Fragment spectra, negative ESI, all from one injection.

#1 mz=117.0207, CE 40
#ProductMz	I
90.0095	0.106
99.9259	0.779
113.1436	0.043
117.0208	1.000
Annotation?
Likely inorganic or metal-containing ion. A better scan would help confirm this. (p = 0.78) The spectrum may be mixed. Elutes at 488 s.

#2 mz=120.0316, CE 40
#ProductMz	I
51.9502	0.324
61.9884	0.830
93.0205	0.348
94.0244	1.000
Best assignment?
Mass differences fit HCN to 93.0205. Ion formula probably C4H2N5-. A better scan would help confirm this. Some main peaks are unassigned, so the spectrum may be mixed. Elutes at 505 s.

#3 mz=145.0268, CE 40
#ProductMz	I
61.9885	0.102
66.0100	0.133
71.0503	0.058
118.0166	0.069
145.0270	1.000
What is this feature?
Mass differences fit HCN to 118.0166. Composition C5HN6-; not identified further. Elutes at 484 s.

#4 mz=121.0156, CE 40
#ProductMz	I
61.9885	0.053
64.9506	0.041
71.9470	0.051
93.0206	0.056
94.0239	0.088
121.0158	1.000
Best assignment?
Mass differences fit CO to 93.0206. Ion formula probably C4HN4O-. A better scan would help confirm this. The spectrum may be mixed. Elutes at 503 s.

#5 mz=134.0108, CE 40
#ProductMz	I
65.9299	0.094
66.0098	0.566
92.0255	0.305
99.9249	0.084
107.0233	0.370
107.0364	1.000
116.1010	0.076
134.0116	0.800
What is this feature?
No confident formula. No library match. The spectrum may be mixed. Elutes at 498 s.

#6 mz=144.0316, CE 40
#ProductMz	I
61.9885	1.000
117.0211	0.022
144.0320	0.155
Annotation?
Ion formula probably C6H2N5-. Some main peaks are unassigned, so the spectrum may be mixed. The spectrum may be mixed. Elutes at 490 s.

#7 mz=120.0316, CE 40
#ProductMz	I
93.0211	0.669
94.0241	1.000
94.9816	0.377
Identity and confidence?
Mass differences fit HCN to 93.0211. Likely formula C4H3N5 ([M-H]-, ion C4H2N5-). Some main peaks are unassigned, so the spectrum may be mixed. Elutes at 494 s.

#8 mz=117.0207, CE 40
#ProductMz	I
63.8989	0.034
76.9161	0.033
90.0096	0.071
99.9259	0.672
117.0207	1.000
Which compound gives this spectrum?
Likely inorganic or metal-containing ion. (p = 0.65) The spectrum may be mixed. Elutes at 505 s.

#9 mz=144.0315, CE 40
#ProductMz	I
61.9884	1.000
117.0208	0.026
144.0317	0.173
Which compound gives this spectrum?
Ion formula probably C6H2N5-. Some main peaks are unassigned, so the spectrum may be mixed. The spectrum may be mixed. Elutes at 501 s.

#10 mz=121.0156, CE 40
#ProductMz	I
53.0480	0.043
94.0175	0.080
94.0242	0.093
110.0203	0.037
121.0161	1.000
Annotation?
Ion formula probably C4HN4O-. A better scan would help confirm this. The spectrum may be mixed. Elutes at 498 s.

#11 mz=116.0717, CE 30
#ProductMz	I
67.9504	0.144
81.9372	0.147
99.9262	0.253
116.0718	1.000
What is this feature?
Ion formula probably C5H10NO2-. Elutes at 490 s.

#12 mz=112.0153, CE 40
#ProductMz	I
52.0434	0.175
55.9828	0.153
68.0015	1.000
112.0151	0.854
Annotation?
Likely formula C3H3N3O2 ([M-H]-, ion C3H2N3O2-). (p = 0.73) The spectrum may be mixed. Elutes at 491 s.
Chance of each structure for C3H3N3O2 [M-H]-: Nitroimidazole, O=[N+]([O-])c1ncc[nH]1: 0.26; 5-nitro-1H-imidazole, O=[N+]([O-])c1cnc[nH]1: 0.04; not listed: 0.70

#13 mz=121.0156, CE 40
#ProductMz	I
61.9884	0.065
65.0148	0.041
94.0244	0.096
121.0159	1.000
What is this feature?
Ion formula probably C4HN4O-. A better scan would help confirm this. The spectrum may be mixed. Elutes at 492 s.

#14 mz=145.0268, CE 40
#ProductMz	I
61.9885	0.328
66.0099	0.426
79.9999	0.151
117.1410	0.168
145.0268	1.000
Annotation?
Ion formula probably C5HN6-. A better scan would help confirm this. Elutes at 495 s.

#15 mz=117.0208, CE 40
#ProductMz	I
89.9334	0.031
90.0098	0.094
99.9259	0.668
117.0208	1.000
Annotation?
Likely inorganic or metal-containing ion. A better scan would help confirm this. (p = 0.78) The spectrum may be mixed. Elutes at 494 s.

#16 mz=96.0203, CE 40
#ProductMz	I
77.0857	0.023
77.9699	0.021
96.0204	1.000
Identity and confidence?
Composition C3H2N3O-; not identified further. A better scan would help confirm this. Elutes at 503 s.

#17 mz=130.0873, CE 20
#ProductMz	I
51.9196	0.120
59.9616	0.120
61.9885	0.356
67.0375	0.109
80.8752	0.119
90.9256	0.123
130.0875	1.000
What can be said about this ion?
Ion formula probably C6H12NO2-. Elutes at 499 s.

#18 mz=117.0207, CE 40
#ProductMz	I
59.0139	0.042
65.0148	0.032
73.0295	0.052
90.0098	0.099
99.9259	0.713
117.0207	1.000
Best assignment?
Likely inorganic or metal-containing ion. (p = 0.80) The spectrum may be mixed. Elutes at 499 s.

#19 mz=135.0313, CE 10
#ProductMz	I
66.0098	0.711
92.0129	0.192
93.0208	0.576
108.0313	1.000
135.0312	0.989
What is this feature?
Mass differences fit C2H2O to 93.0208. Composition C5H3N4O-; not identified further. (p = 1.00) The spectrum may be mixed. Elutes at 499 s.

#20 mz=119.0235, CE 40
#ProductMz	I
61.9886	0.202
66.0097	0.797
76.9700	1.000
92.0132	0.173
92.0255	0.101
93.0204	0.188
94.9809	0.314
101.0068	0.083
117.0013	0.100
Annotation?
No confident formula. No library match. The spectrum may be mixed. Elutes at 502 s.

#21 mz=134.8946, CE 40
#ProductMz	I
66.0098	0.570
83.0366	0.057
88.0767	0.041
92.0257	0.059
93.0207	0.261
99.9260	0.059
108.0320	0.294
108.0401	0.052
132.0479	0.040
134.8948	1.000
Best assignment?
No confident formula. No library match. The spectrum may be mixed. Elutes at 495 s.

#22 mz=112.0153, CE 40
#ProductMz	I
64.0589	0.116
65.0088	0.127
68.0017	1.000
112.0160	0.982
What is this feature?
Likely formula C3H3N3O2 ([M-H]-, ion C3H2N3O2-). (p = 0.73) The spectrum may be mixed. Elutes at 502 s.
Chance of each structure for C3H3N3O2 [M-H]-: Nitroimidazole, O=[N+]([O-])c1ncc[nH]1: 0.26; 5-nitro-1H-imidazole, O=[N+]([O-])c1cnc[nH]1: 0.03; not listed: 0.71

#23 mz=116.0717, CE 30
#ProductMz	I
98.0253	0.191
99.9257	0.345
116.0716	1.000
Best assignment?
Likely formula C5H11NO2 ([M-H]-, ion C5H10NO2-). The spectrum may be mixed. Elutes at 496 s.

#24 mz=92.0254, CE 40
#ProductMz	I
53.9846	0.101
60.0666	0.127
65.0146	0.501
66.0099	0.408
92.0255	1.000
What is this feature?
Mass differences fit HCN to 65.0146. Likely formula C4H3N3 ([M-H]-, ion C4H2N3-). (p = 0.86). Elutes at 485 s.

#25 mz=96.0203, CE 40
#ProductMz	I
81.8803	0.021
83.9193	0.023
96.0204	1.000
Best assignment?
Composition C3H2N3O-; not identified further. A better scan would help confirm this. Elutes at 497 s.

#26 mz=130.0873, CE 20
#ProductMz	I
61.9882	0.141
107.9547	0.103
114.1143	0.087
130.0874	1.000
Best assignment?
Ion formula probably C6H12NO2-. Elutes at 488 s.

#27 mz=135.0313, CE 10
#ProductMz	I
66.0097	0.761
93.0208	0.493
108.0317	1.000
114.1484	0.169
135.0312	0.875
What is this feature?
Mass differences fit C2H2O to 93.0208. Composition C5H3N4O-; not identified further. (p = 1.00) The spectrum may be mixed. Elutes at 504 s.

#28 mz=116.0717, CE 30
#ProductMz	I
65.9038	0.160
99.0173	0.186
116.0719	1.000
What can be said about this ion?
Ion formula probably C5H10NO2-. A better scan would help confirm this. The spectrum may be mixed. Elutes at 501 s.

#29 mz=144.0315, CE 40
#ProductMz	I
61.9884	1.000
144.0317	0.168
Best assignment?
Ion formula probably C6H2N5-. Some main peaks are unassigned, so the spectrum may be mixed. The spectrum may be mixed. Elutes at 496 s.

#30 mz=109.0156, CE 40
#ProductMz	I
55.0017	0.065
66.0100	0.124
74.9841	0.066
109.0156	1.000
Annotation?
Mass differences fit HNCO to 66.0100. Likely formula C3H2N4O ([M-H]-, ion C3HN4O-). Elutes at 490 s.

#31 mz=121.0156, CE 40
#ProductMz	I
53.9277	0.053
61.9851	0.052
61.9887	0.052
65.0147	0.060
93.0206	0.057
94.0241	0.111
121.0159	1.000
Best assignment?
Mass differences fit CO to 93.0206. Ion formula probably C4HN4O-. A better scan would help confirm this. The spectrum may be mixed. Elutes at 487 s.

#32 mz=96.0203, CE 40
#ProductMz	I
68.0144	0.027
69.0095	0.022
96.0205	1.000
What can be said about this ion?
Mass differences fit HCN to 69.0095. Likely formula C3H3N3O ([M-H]-, ion C3H2N3O-). Elutes at 492 s.

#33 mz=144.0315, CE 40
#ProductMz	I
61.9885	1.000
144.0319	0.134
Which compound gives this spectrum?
Ion formula probably C6H2N5-. Some main peaks are unassigned, so the spectrum may be mixed. The spectrum may be mixed. Elutes at 485 s.

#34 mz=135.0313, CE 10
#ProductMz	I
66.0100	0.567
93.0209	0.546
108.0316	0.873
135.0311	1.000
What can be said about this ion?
Mass differences fit C2H2O to 93.0209. Composition C5H3N4O-; not identified further. (p = 1.00) The spectrum may be mixed. Elutes at 493 s.

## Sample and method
MS platform: Thermo Orbitrap Exploris 120
Method: QC scan range m/z 70-160
Run type: pooled QC
Sample: chromatography: HILIC; Atlantis Premier BEH Z-HILIC Column (2.1 × 100 mm, 1.7 μm); material: Colon
Project: Untargeted metabolomics of the colon tissues from TIGARf/f mice and TIGARf/fVil1-Cre mice
